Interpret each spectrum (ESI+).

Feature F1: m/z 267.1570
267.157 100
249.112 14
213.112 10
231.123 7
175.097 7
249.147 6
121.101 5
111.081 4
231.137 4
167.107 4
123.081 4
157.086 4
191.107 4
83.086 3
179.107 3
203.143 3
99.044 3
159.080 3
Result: Ion C13H24NaO4+, likely [M+Na]+ of C13H24O4; structure open. A better scan would help confirm this. tR 2.6 min.
Peak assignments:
267.157 C13H24NaO4+ precursor
249.147 C13H22NaO3+ loss of H2O
179.107 C11H15O2+ loss of C2H9NaO2
175.097 C8H15O4+ loss of C5H9Na
167.107 C10H15O2+
157.086 C8H13O3+
123.081 C8H11O+
121.101 C9H13+
111.081 C7H11O+
99.044 C5H7O2+
83.086 C6H11+

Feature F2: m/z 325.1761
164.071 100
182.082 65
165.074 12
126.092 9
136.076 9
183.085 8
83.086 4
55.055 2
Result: Ion C16H25N2O5+, likely [M+H]+ of C16H24N2O5; structure open. A better scan would help confirm this. tR 2.7 min.
Peak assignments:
182.082 C9H12NO3+
164.071 C9H10NO2+
136.076 C8H10NO+
126.092 C7H12NO+

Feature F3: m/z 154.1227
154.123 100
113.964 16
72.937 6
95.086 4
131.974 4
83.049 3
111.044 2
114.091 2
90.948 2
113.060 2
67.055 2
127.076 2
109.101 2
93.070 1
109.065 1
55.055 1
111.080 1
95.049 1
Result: Best ion formula, uncertain: C9H16NO+. tR 2.7 min.

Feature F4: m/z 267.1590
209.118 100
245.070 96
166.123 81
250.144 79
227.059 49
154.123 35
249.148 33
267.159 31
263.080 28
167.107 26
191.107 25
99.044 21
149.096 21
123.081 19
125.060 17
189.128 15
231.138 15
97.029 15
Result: The ion is C15H23O4+. tR 3.0 min.

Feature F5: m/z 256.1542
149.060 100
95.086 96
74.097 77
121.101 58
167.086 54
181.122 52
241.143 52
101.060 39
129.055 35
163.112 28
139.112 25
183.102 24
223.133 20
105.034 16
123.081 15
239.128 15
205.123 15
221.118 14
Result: Best ion formula, uncertain: C13H22NO4+. Class: Benzene and substituted derivatives. tR 3.2 min.
Peak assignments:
239.128 C13H19O4+ loss of NH3
221.118 C13H17O3+ loss of H2O + NH3
183.102 C10H15O3+ loss of C3H7NO
181.122 C11H17O2+ loss of C2H5NO2
167.086 C13H11+ loss of H11NO4
163.112 C11H15O+ loss of C2H7NO3
139.112 C9H15O+
129.055 C6H9O3+
123.081 C8H11O+
121.101 C9H13+
105.034 C7H5O+
101.060 C5H9O2+
95.086 C7H11+

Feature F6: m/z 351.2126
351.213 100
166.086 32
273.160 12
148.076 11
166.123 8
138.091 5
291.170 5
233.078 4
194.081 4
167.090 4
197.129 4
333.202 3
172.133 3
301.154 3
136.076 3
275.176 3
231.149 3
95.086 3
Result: Best ion formula, uncertain: C18H32NaO5+. A better scan would help confirm this. tR 3.2 min.

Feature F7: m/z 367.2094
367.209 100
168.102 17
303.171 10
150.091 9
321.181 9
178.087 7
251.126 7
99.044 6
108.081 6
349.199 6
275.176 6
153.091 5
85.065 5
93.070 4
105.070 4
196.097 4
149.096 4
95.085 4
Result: Best ion formula, uncertain: C18H32NaO6+. tR 3.3 min.

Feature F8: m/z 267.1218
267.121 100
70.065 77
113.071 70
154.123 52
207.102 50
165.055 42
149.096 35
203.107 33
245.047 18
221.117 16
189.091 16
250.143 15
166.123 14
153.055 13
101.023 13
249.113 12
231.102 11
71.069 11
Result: Neutral losses: 2 H2O to 231.102, CH2O2 to 221.117, C2H4O2 to 207.102. Fragments with one fitting formula: 153.055 C8H9O3+, 149.096 C10H13O+, 113.071 C5H9N2O+, 101.023 C4H5O3+, 70.065 C4H8N+. tR 3.3 min.

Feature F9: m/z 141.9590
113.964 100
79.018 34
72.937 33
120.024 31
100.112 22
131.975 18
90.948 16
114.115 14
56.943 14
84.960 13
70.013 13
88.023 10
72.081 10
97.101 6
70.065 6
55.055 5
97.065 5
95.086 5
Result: Likely iron adduct ion: FeC3H4NO2+. tR 3.3 min.

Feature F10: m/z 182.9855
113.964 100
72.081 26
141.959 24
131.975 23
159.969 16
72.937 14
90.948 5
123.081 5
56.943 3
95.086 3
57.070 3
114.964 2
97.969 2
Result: Likely iron adduct ion: FeC5H7N2O2+. tR 3.4 min.

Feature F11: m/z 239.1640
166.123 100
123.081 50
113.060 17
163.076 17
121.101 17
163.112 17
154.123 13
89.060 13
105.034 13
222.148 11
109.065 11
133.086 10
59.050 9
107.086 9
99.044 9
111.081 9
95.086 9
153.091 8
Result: Best ion formula, uncertain: C14H23O3+. tR 3.4 min.
Peak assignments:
163.112 C11H15O+ loss of C3H8O2
153.091 C9H13O2+ loss of C5H10O
123.081 C8H11O+
121.101 C9H13+
113.060 C6H9O2+
111.081 C7H11O+
109.065 C7H9O+
107.086 C8H11+
105.034 C7H5O+
99.044 C5H7O2+
95.086 C7H11+
59.050 C3H7O+
Ranked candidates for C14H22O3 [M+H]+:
laevinols H, CC(=O)C1C(O)CCC23OC2CCC(C)C13C, p=11%
CC1(C)CCCC2(C)OC1=CC(=O)CCC2O, p=7%
other, p=82%

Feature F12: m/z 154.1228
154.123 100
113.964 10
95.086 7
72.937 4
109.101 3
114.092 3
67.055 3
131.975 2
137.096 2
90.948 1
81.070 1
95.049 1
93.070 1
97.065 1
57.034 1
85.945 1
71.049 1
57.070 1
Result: Best ion formula, uncertain: C9H16NO+. tR 3.5 min.
Peak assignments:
154.123 C9H16NO+ precursor
137.096 C9H13O+ loss of NH3
114.092 C6H12NO+ loss of C3H4
109.101 C8H13+ loss of CH3NO
97.065 C6H9O+ loss of C3H7N
95.086 C7H11+ loss of C2H5NO
95.049 C6H7O+ loss of C3H9N
93.070 C7H9+ loss of C2H7NO
81.070 C6H9+ loss of C3H7NO
71.049 C4H7O+ loss of C5H9N
67.055 C5H7+ loss of C4H9NO
57.070 C4H9+ loss of C5H7NO
57.034 C3H5O+ loss of C6H11N
Ranked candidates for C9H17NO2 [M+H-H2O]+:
gabapentin, NCC1(CC(=O)O)CCCCC1, p=30%
other, p=70%

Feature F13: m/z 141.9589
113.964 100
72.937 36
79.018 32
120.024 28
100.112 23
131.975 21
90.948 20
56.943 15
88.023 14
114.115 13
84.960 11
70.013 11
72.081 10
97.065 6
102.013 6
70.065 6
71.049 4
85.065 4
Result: Likely iron adduct ion: FeC3H4NO2+. tR 3.5 min.

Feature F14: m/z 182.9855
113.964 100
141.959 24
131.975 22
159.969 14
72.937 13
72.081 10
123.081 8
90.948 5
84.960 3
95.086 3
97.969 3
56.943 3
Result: Likely inorganic or metal-containing ion. tR 3.6 min.

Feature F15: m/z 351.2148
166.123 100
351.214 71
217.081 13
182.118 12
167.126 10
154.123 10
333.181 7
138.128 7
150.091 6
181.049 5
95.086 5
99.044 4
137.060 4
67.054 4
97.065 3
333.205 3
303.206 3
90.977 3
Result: Best ion formula, uncertain: C18H32NaO5+. A better scan would help confirm this. Much of the strong signal is not assigned to this ion. tR 3.6 min.

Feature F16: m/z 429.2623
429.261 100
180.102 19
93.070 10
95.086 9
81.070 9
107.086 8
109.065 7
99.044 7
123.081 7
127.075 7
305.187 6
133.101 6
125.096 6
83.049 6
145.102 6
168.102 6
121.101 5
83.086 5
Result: Best ion formula, uncertain: C24H38NaO5+. Another ion of the same compound would help confirm this. tR 3.7 min.
Peak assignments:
429.261 C24H38NaO5+ precursor
145.102 C11H13+
133.101 C10H13+
127.075 C7H11O2+
125.096 C8H13O+
123.081 C8H11O+
121.101 C9H13+
109.065 C7H9O+
107.086 C8H11+
99.044 C5H7O2+
95.086 C7H11+
93.070 C7H9+
83.086 C6H11+
83.049 C5H7O+
81.070 C6H9+

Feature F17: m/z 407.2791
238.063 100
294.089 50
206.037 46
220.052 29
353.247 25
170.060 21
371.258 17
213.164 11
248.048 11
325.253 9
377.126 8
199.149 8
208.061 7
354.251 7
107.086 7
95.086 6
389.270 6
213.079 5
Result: The ion is C24H39O5+. Much of the strong signal is not assigned to this ion. tR 3.7 min.

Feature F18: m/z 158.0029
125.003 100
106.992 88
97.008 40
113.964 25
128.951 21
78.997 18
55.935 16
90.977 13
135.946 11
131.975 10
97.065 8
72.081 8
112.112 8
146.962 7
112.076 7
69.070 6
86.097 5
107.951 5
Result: No confident match or formula. tR 3.8 min.

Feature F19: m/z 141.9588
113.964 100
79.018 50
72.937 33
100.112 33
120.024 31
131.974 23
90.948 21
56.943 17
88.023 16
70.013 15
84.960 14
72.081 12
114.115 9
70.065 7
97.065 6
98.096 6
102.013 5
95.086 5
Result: Likely iron adduct ion: FeC3H4NO2+. tR 3.9 min.

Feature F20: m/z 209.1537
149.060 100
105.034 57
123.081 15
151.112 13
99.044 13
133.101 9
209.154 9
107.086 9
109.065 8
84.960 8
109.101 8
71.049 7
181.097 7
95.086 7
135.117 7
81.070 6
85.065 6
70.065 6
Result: Best ion formula, uncertain: C13H21O2+. Much of the strong signal is not assigned to this ion. tR 4.0 min.

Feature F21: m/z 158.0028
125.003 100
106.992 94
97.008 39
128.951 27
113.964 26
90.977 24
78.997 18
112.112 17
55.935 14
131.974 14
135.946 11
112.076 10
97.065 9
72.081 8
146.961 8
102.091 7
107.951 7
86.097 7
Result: No annotation. tR 4.0 min.

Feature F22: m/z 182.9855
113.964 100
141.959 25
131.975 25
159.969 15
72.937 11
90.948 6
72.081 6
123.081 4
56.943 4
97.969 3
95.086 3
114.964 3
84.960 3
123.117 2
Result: Likely inorganic or metal-containing ion. tR 4.0 min.

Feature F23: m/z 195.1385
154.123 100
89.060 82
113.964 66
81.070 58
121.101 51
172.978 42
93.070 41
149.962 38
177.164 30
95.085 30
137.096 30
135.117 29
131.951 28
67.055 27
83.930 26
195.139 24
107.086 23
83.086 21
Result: Ion C12H19O2+, likely [M+H]+ of C12H18O2; structure open. tR 4.1 min.
Peak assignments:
195.139 C12H19O2+ precursor
137.096 C9H13O+ loss of C3H6O
135.117 C10H15+ loss of C2H4O2
121.101 C9H13+ loss of C3H6O2
107.086 C8H11+ loss of C4H8O2
95.085 C7H11+
93.070 C7H9+
83.086 C6H11+
81.070 C6H9+
67.055 C5H7+

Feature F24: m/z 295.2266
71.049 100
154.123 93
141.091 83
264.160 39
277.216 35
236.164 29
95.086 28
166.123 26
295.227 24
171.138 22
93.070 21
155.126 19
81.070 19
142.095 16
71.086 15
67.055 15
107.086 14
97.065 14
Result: Best ion formula, uncertain: C18H31O3+. tR 4.1 min.
Peak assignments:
295.227 C18H31O3+ precursor
277.216 C18H29O2+ loss of H2O
171.138 C10H19O2+
141.091 C8H13O2+
107.086 C8H11+
97.065 C6H9O+
95.086 C7H11+
93.070 C7H9+
81.070 C6H9+
71.086 C5H11+
71.049 C4H7O+
67.055 C5H7+

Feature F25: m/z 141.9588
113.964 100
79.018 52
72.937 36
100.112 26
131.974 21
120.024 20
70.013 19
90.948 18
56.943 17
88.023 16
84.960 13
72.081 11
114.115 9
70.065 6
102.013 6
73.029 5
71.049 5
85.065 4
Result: Likely iron adduct ion: FeC3H4NO2+. tR 4.2 min.

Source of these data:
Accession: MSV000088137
